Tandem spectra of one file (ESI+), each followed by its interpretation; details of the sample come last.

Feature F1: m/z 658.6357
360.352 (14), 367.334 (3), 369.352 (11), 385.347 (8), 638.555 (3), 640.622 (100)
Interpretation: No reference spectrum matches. Ranked ion formulas (unconfirmed): C40H84NO5+ (41% of fragment height). Eluted at 560 s.

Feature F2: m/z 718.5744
135.117 (3), 147.116 (3), 161.132 (3), 203.179 (2), 215.182 (2), 243.209 (4), 247.239 (2), 257.225 (3), 297.256 (2), 313.282 (2), 333.204 (12, C20H29O4+), 368.171 (3), 369.350 (100, C27H45+), 370.353 (2), 381.351 (31, C28H45+), 383.364 (5), 536.441 (5), 683.571 (22), 700.591 (6), 701.543 (27), 718.578 (93, precursor)
Interpretation: Ion C47H76NO4+, likely [M+NH4]+ of C47H72O4; structure open. A better scan would help confirm this. Eluted at 540 s.
Chance of each structure for C47H72O4 [M+NH4]+: CCCCC1CCC(c2ccc(OC(=O)CCC(=O)OC3CCC4(C)C(=CCC5C4CCC4(C)C(C(C)CCCC(C)C)CCC54)C3)cc2)CC1 12% | CC(C)CCCC(C)C1CCC2C3CC=C4CC(OC(=O)CCCC=CCC5C=CC(=O)C5=CC=CCCCCCO)CCC4(C)C3CCC12C (in silico) 4% | none of these 84%

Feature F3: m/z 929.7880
293.211 (18, C18H29O3+), 294.214 (7), 475.342 (5, C29H47O5+), 516.373 (5), 552.504 (7), 575.499 (56), 576.503 (100, C36H66NO4+), 577.513 (20, C32H69N2O6+), 578.521 (37, C39H66N2O+•), 601.514 (24, C34H69N2O6+), 602.518 (56, C38H68NO4+), 604.532 (5, C38H70NO4+), 606.475 (10, C36H64NO6+), 612.466 (6), 613.480 (6), 614.483 (12), 629.475 (45, C39H65O6+), 630.476 (91, C38H64NO6+), 631.489 (31, C39H67O6+), 632.490 (60, C38H66NO6+), 637.479 (11, C36H65N2O7+), 638.480 (26), 655.487 (9), 656.490 (19), 876.706 (28), 894.715 (94), 911.724 (7), 912.731 (43)
Interpretation: Tentative composition C57H105N2O7+. Another ion of the same compound would help confirm this. Eluted at 531 s.

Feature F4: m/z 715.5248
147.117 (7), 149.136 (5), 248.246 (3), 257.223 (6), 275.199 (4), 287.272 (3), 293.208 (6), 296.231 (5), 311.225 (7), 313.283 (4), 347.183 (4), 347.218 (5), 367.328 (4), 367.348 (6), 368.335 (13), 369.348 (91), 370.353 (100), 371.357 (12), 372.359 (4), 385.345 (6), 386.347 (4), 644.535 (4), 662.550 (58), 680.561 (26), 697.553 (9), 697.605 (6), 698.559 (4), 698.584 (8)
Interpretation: Tentative composition C45H72NaO5+. Another ion of the same compound would help confirm this. Eluted at 451 s.

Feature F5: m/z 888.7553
261.220 (3), 571.471 (7, C37H63O4+), 573.485 (6, C37H65O4+), 575.503 (12, C37H67O4+), 597.486 (8), 599.501 (8, C39H67O4+), 835.715 (4), 853.724 (100, C55H97O6+ (loss of H2O + NH3)), 888.756 (46, precursor)
Interpretation: Ion C55H102NO7+, likely [M+NH4]+ of C55H98O7; structure open. Class: Glycerolipids. Eluted at 538 s.

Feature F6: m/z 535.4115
93.072 (1), 95.083 (1), 111.121 (1), 133.110 (1), 135.116 (1), 135.127 (1), 137.134 (1), 147.115 (2), 149.130 (2), 161.133 (1), 165.171 (1), 167.070 (2, C9H11O3+), 175.149 (3, C13H19+), 187.154 (2), 203.182 (2), 229.194 (1), 247.171 (2, C16H23O2+), 247.245 (1), 257.232 (2), 265.282 (1), 273.260 (1), 287.276 (3), 361.235 (1), 369.350 (36, C27H45+ (loss of C9H10O3)), 475.423 (1), 518.405 (1), 518.424 (1), 535.415 (100, precursor)
Interpretation: Ion C36H55O3+, likely [M+H]+ of C36H54O3; structure open. Eluted at 491 s.
Chance of each structure for C36H54O3 [M+H]+: CCOc1ccc(C(=O)OC2CCC3(C)C(=CCC4C3CCC3(C)C(C(C)CCCC(C)C)CCC43)C2)cc1 22% | CC(C)CCCC(C)C1CCC2C3CC=C4CC(OC(=O)C(C)Oc5ccccc5)CCC4(C)C3CCC12C 11% | CCCCCCCCC1CCC2C3CC=C4CC(OC(=O)C(C)Oc5ccccc5)CCC4(C)C3CCC12C 9% | CCc1cccc(OC(=O)OC2CCC3(C)C(=CCC4C3CCC3(C)C(C(C)CCCC(C)C)CCC43)C2)c1 8% | CCCCCCCCC1CCC2C3CC=C4CC(OC(=O)Oc5cccc(CC)c5)CCC4(C)C3CCC12C 6% | none of these 44%

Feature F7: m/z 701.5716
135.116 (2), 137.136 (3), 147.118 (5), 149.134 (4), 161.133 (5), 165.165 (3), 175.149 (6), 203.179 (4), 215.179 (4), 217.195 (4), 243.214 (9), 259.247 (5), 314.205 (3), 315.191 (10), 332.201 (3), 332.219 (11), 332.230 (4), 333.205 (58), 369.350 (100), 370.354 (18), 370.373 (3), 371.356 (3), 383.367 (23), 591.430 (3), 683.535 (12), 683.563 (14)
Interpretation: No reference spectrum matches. No confident formula. Losses from the precursor: H2O to 683.563. Small ions: 161.133 C12H17+, 147.118 C11H15+. Eluted at 496 s.

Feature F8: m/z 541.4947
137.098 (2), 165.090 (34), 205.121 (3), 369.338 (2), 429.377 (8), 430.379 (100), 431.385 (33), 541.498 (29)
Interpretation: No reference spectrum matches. Ranked ion formulas (unconfirmed): C37H65O2+ (77% of fragment height); C32H65N2O4+ (82% of fragment height). Top candidate: [M+H]+ of C37H64O2. Eluted at 524 s.

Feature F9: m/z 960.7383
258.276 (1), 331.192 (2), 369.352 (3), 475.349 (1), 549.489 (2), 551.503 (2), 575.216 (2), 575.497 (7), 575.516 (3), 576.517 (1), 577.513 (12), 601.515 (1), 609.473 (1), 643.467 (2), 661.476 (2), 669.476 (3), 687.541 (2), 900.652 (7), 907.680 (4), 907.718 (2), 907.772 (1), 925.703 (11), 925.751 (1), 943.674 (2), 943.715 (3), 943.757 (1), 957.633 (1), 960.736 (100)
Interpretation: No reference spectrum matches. No confident formula. Losses from the precursor: NH3 to 943.715, H2O + NH3 to 925.703. Eluted at 485 s.

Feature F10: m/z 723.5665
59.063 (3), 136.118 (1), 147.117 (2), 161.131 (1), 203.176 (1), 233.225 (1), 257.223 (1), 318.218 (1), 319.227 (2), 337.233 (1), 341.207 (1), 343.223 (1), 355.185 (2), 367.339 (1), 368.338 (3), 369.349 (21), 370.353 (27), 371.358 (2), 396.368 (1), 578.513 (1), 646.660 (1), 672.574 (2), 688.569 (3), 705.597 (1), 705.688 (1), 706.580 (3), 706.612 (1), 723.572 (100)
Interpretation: Ion formula C48H76NaO3+; adduct and structure open. Another ion of the same compound would help confirm this. Eluted at 547 s.

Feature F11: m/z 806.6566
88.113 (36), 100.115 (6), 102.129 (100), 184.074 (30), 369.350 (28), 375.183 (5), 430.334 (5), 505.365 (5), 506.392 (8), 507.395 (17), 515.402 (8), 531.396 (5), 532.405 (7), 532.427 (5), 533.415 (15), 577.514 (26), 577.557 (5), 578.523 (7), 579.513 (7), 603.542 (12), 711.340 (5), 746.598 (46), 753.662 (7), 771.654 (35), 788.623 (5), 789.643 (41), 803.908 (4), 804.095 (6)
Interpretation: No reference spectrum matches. No confident formula. Small ions: 102.129 C6H16N+, 88.113 C5H14N+. Eluted at 510 s.

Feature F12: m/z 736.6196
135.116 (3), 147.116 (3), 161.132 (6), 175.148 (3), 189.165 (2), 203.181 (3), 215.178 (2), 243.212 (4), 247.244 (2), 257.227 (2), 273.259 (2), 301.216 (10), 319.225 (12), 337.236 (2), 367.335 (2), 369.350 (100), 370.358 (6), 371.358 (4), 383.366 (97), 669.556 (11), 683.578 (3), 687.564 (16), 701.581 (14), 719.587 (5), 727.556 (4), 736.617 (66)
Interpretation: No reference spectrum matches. Ranked ion formulas (unconfirmed): C41H87NO7P+ (93% of fragment height). Small ions: 161.132 C12H17+. Eluted at 525 s.

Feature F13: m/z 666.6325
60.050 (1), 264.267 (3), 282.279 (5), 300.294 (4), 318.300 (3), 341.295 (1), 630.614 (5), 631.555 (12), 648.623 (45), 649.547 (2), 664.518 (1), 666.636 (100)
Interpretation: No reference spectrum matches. No confident formula. Losses from the precursor: H2O to 648.623, 2 H2O to 630.614. Eluted at 496 s.

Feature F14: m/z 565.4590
95.088 (4), 229.200 (14), 369.349 (100, C27H45+ (loss of C11H16O3)), 385.348 (12, C27H45O+ (loss of C11H16O2)), 397.382 (66, C29H49+ (loss of C9H12O3))
Interpretation: Tentative composition C38H61O3+. Eluted at 527 s.

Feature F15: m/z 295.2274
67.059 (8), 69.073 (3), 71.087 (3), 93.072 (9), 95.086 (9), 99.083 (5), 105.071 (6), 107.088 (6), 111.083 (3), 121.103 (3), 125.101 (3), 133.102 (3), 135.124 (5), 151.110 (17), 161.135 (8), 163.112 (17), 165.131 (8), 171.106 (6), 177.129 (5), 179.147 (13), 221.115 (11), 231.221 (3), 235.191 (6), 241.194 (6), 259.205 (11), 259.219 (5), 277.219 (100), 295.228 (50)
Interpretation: Ion C18H31O3+, likely [M+H]+ of C18H30O3; structure open. Eluted at 514 s.

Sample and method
Organism: Rattus norvegicus
Genotype: low capacity runner
Feeding state: Fast
Method: reversed phase LC-QTOF
Time: 52 weeks of diet
Material: plasma
Treatment: ad libitum feeding
Study: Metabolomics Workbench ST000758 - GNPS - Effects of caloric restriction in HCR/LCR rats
Tags: Metabolomics Workbench, ST000758, MS analysis
